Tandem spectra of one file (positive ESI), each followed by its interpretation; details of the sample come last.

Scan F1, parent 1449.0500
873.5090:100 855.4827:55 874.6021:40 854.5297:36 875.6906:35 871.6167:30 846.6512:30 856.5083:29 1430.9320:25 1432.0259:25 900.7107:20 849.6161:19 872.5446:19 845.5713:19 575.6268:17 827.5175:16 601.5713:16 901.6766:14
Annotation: Best ion formula, uncertain: C79H152NO17P2+. Some main peaks are unassigned, so the spectrum may be mixed. Retention 68.1 min.

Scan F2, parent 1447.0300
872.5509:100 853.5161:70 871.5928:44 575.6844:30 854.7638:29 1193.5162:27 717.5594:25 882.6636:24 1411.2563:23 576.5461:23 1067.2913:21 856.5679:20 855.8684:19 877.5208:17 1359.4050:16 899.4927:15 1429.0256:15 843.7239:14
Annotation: Best ion formula, uncertain: C79H150NO17P2+. Another ion of the same compound would help confirm this. Some main peaks are unassigned, so the spectrum may be mixed. Retention 67.4 min.

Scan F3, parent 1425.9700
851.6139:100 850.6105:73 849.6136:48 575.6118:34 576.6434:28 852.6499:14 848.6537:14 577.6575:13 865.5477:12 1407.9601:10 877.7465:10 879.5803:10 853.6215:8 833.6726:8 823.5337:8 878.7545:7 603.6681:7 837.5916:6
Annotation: Best ion formula, uncertain: C77H144NaO17P2+. This scan alone may not settle the call. Some main peaks are unassigned, so the spectrum may be mixed. Retention 65.9 min.

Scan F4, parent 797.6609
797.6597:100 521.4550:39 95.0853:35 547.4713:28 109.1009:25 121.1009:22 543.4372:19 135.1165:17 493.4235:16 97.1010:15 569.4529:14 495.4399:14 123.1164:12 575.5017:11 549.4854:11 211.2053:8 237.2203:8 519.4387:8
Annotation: C49H90NaO6+; most likely C49H90O6 as [M+Na]+. No structure assigned. Retention 69.2 min.
Annotated peaks: 797.6597 C49H90NaO6+ precursor; 569.4529 C35H62NaO4+; 237.2203 C16H29O+; 211.2053 C14H27O+; 135.1165 C10H15+; 123.1164 C9H15+; 121.1009 C9H13+; 109.1009 C8H13+; 97.1010 C7H13+; 95.0853 C7H11+

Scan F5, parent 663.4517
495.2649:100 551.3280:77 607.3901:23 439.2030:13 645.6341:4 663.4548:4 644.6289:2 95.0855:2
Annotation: [M+H]+ of C42H63O4P, probably Tris(2,4-di-tert-butylphenyl)phosphate, CC(C)(C)c1ccc(OP(=O)(Oc2ccc(C(C)(C)C)cc2C(C)(C)C)Oc2ccc(C(C)(C)C)cc2C(C)(C)C)c(C(C)(C)C)c1. Class: Organic phosphoric acids and derivatives. Retention 64.8 min.
Annotated peaks: 663.4548 C42H64O4P+ precursor; 607.3901 C38H56O4P+ (loss of C4H8); 551.3280 C34H48O4P+; 495.2649 C30H40O4P+; 439.2030 C26H32O4P+
Candidates for C42H63O4P [M+H]+, with the chance of each: Tris(2,4-di-tert-butylphenyl)phosphate, CC(C)(C)c1ccc(OP(=O)(Oc2ccc(C(C)(C)C)cc2C(C)(C)C)Oc2ccc(C(C)(C)C)cc2C(C)(C)C)c(C(C)(C)C)c1: 0.80; tris(3,5-ditert-butylphenyl) phosphate, CC(C)(C)c1cc(OP(=O)(Oc2cc(C(C)(C)C)cc(C(C)(C)C)c2)Oc2cc(C(C)(C)C)cc(C(C)(C)C)c2)cc(C(C)(C)C)c1: 0.04; something else: 0.16

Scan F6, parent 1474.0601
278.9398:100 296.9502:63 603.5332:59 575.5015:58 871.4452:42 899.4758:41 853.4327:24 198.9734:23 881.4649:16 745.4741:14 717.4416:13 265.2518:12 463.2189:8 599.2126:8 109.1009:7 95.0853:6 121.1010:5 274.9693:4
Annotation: By mass alone: 109.1009 C8H13+, 95.0853 C7H11+. No formula scored well. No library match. Retention 67.2 min.

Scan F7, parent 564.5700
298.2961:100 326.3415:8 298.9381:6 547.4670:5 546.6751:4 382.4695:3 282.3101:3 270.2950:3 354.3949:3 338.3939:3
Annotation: Ion formula C37H74NO2+; adduct and structure open. This scan alone may not settle the call. Some main peaks are unassigned, so the spectrum may be mixed. Retention 69.0 min.

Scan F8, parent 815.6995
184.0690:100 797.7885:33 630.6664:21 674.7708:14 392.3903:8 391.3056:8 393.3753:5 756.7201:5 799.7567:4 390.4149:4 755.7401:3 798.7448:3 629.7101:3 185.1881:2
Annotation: Ion formula C47H96N2O6P+; adduct and structure open. Retention 65.5 min.

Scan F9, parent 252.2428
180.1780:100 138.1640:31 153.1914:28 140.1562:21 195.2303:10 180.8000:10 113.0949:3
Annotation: Ion formula C15H30N3+; adduct and structure open. This scan alone may not settle the call. Some main peaks are unassigned, so the spectrum may be mixed. Retention 68.4 min.

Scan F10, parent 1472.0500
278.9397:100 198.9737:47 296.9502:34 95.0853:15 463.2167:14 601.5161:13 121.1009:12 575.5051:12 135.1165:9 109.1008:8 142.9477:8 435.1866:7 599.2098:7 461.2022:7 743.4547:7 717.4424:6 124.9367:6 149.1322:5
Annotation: By mass alone: 149.1322 C11H17+, 135.1165 C10H15+, 121.1009 C9H13+, 109.1008 C8H13+, 95.0853 C7H11+. No formula scored well. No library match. Retention 66.7 min.

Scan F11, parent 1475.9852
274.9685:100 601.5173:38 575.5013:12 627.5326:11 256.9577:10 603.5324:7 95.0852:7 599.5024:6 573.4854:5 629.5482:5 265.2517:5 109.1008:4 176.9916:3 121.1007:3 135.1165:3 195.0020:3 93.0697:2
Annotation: Best ion formula, uncertain: C81H146NaO17P2+. Retention 66.7 min.
Annotated peaks: 274.9685 C3H10NaO9P2+; 265.2517 C18H33O+; 256.9577 C3H8NaO8P2+; 109.1008 C8H13+; 95.0852 C7H11+

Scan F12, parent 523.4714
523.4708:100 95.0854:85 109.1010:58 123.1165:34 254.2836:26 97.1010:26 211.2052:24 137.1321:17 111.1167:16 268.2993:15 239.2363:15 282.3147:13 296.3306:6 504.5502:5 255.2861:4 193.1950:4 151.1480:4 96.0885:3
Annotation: Best ion formula, uncertain: C33H63O4+. Retention 69.9 min.
Annotated peaks: 523.4708 C33H63O4+ precursor; 239.2363 C16H31O+; 211.2052 C14H27O+; 193.1950 C14H25+; 151.1480 C11H19+; 137.1321 C10H17+; 123.1165 C9H15+; 111.1167 C8H15+; 109.1010 C8H13+; 97.1010 C7H13+; 95.0854 C7H11+

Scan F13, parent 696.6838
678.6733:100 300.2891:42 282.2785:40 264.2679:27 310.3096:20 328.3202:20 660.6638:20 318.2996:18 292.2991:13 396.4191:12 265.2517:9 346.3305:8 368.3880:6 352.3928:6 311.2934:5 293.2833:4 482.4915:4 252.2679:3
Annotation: Tentatively the lipid Cer 44:0;O3 (C44H89NO4, [M+H]+). Retention 66.8 min.
Annotated peaks: 678.6733 C44H88NO3+ (loss of H2O); 660.6638 C44H86NO2+ (loss of 2 H2O); 396.4191 C26H54NO+; 368.3880 C24H50NO+; 352.3928 C24H50N+; 346.3305 C20H44NO3+; 328.3202 C20H42NO2+; 318.2996 C18H40NO3+; 311.2934 C20H39O2+; 310.3096 C20H40NO+; 300.2891 C18H38NO2+; 293.2833 C20H37O+; 292.2991 C20H38N+; 282.2785 C18H36NO+; 265.2517 C18H33O+; 264.2679 C18H34N+

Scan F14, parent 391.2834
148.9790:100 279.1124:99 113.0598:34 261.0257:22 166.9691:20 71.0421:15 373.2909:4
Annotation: Best ion formula, uncertain: C24H39O4+. Some main peaks are unassigned, so the spectrum may be mixed. Retention 67.9 min.

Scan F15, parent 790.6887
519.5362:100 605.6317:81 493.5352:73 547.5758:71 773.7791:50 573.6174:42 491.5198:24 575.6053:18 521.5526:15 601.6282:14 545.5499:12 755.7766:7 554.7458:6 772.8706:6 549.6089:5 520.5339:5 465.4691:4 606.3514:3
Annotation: Ion formula C49H92NO6+; adduct and structure open. This scan alone may not settle the call. Retention 68.2 min.
Annotated peaks: 601.6282 C42H81O+; 493.5352 C34H69O+; 491.5198 C34H67O+

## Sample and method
Species: Homo sapiens
Mass spectrometer: LTQ Orbitrap Velos
Study design: Primary human airway epithelial cells were infected with icMERS-CoV or mock-infected and collected over a time course (0 to 48 h) for lipidomics. The design allows comparison of infected versus mock cells at matched time points.
Method: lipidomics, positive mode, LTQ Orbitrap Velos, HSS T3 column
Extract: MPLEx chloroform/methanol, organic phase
Material: primary human airway epithelial cells
Time: 36 h
Treatment: mock infection
Project: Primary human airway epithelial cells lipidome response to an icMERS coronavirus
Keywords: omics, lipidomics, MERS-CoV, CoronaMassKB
